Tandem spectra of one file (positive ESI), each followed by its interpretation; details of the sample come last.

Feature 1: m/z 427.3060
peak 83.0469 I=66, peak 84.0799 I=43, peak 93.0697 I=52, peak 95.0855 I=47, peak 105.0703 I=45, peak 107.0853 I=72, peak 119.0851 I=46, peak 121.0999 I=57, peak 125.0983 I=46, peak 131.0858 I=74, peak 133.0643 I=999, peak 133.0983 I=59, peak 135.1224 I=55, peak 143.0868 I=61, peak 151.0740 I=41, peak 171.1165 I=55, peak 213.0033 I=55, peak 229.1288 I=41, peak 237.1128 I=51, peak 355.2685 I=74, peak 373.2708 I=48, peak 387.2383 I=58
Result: Small ions: 171.1165 C13H15+, 131.0858 C10H11+, 107.0853 C8H11+, 93.0697 C7H9+. Formula: undetermined. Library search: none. Eluted at 330 s.

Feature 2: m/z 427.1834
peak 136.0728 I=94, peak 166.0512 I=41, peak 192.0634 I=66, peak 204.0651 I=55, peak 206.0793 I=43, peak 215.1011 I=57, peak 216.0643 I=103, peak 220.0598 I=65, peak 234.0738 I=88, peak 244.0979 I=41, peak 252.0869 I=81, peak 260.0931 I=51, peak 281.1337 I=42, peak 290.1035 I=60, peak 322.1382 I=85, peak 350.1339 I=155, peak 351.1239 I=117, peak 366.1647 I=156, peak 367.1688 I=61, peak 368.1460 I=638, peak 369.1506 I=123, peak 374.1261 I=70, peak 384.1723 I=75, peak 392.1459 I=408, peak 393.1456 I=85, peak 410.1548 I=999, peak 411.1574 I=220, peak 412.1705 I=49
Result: Precursor loses H2O + NH3 to 392.1459. Ranked ion formulas (unconfirmed): C18H27N4O8+ (68% of fragment height). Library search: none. Eluted at 132 s.

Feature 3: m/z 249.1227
peak 106.0643 I=60 = C7H8N+, peak 115.9626 I=64, peak 143.0785 I=79, peak 146.0601 I=999 = C9H8NO+, peak 147.0601 I=93, peak 148.0794 I=65, peak 158.0965 I=213 = C11H12N+ (loss of C2H5NO3), peak 186.0922 I=527, peak 187.0971 I=61, peak 203.1182 I=142 = C12H15N2O+ (loss of CH2O2)
Result: Ion formula probably C13H17N2O3+. Eluted at 150 s.

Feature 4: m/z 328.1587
peak 95.0858 I=56 = C7H11+, peak 97.1033 I=41, peak 107.0845 I=79 = C8H11+, peak 114.0017 I=39, peak 122.1050 I=40, peak 124.0180 I=54, peak 140.0158 I=214 = C6H6NOS+, peak 141.0209 I=56, peak 154.0336 I=78, peak 168.0476 I=193 = C8H10NOS+, peak 169.0506 I=40, peak 183.0656 I=52 = C9H11O4+, peak 224.1107 I=999 = C12H18NOS+, peak 225.1116 I=92, peak 226.1066 I=43 = C11H16NO4+, peak 227.1093 I=46 = C12H19O2S+, peak 229.1361 I=47, peak 240.1407 I=492 = C13H22NOS+ (loss of C3H4O3), peak 241.1434 I=49, peak 242.1213 I=92 = C12H20NO2S+ (loss of C4H6O2), peak 255.1191 I=46, peak 264.1402 I=72 = C15H22NOS+ (loss of CH2O2 + H2O), peak 268.1363 I=123 = C14H22NO2S+ (loss of C2H4O2), peak 274.1251 I=53 = C16H20NOS+ (loss of 3 H2O), peak 292.1370 I=579 = C16H22NO2S+ (loss of 2 H2O), peak 293.1391 I=130, peak 310.1476 I=55 = C16H24NO3S+ (loss of H2O)
Result: Ion formula probably C16H26NO4S+. Eluted at 348 s.

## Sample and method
Organism or sample type: Ceratotherium simum simum
Mass spectrometer: maXis
Preparation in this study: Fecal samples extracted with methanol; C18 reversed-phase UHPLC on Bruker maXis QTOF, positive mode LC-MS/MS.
Material: feces
Extract: methanol
Method: C18 UHPLC, Bruker maXis QTOF, positive mode
Study: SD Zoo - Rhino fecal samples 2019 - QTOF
